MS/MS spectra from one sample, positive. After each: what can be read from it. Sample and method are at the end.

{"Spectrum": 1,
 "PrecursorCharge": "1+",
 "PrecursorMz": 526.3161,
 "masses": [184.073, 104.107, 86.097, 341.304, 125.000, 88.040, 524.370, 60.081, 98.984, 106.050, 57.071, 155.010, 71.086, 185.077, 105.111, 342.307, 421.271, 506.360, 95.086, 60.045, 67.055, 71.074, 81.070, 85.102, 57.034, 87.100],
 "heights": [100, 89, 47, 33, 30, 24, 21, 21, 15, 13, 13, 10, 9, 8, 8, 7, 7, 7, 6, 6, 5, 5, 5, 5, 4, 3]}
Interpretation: Tentatively the lipid LPS 18:0 (C24H48NO9P, [M+H]+). Estimated probability 0.68. Retention time: 3.6 min.
Peaks: m/z 421.271 C21H42O6P+ loss of C3H7NO3; m/z 184.073 C5H15NO4P+; m/z 155.010 C3H8O5P+; m/z 125.000 C2H6O4P+; m/z 106.050 C3H8NO3+; m/z 104.107 C5H14NO+; m/z 98.984 H4O4P+; m/z 95.086 C7H11+; m/z 88.040 C3H6NO2+; m/z 86.097 C5H12N+; m/z 85.102 C6H13+; m/z 81.070 C6H9+; m/z 71.086 C5H11+; m/z 67.055 C5H7+; m/z 60.081 C3H10N+; m/z 60.045 C2H6NO+; m/z 57.071 C4H9+

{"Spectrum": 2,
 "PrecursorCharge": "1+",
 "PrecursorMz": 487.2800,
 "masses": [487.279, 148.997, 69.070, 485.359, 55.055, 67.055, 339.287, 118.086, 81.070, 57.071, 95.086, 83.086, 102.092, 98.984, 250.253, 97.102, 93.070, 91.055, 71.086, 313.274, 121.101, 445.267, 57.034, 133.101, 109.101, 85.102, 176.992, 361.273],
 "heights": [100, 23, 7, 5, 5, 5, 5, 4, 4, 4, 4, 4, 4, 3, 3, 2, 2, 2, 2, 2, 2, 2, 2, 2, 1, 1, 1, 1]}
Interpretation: Tentatively CCCCCCCCC=CCCCCCCCC(=O)OCC(O)COP(=O)(O)OCC or a related isomer (C23H45O7P, [M+Na]+). Class: Glycerophospholipids. Estimated probability 0.51. Retention time: 3.6 min.
Candidates for C23H45O7P [M+Na]+, with the chance of each: CCCCCCCCC=CCCCCCCCC(=O)OCC(O)COP(=O)(O)OCC: 0.36; CCCCCCCCC=CCCCCCCCC(=O)OCC(O)COP(=O)(OC)OC: 0.21; CCCCCCCCC=CCCCCCCCC(=O)OC(CO)COP(=O)(O)OCC (in silico): 0.03; something else: 0.40
Peaks: m/z 487.279 C23H45NaO7P+ precursor; m/z 361.273 C21H38NaO3+ loss of C2H7O4P; m/z 339.287 C19H40NaO3+ loss of C4H5O4P; m/z 313.274 C19H37O3+ loss of C4H8NaO4P; m/z 176.992 C3H7NaO5P+; m/z 148.997 C2H7NaO4P+; m/z 133.101 C10H13+; m/z 121.101 C9H13+; m/z 109.101 C8H13+; m/z 97.102 C7H13+; m/z 95.086 C7H11+; m/z 93.070 C7H9+; m/z 91.055 C7H7+; m/z 85.102 C6H13+; m/z 83.086 C6H11+; m/z 81.070 C6H9+; m/z 71.086 C5H11+; m/z 69.070 C5H9+; m/z 67.055 C5H7+; m/z 57.071 C4H9+; m/z 57.034 C3H5O+; m/z 55.055 C4H7+

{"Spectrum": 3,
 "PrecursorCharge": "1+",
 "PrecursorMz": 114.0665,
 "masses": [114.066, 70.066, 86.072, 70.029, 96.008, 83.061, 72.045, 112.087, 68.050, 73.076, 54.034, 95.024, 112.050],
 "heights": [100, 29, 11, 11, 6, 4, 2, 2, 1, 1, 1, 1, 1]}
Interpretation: C4H8N3O+; most likely C4H7N3O as [M+H]+. No structure assigned. Retention time: 3.7 min.

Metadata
Organism or sample type: Mus musculus
Instrument: Q Exactive Plus
Preparation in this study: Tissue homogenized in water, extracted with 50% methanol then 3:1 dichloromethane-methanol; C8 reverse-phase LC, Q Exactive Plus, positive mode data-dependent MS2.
Time: 10 days of treatment
Intestine segment position: C
Material: large intestine tissue
Health: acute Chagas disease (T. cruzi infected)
Treatment: benznidazole
Dataset: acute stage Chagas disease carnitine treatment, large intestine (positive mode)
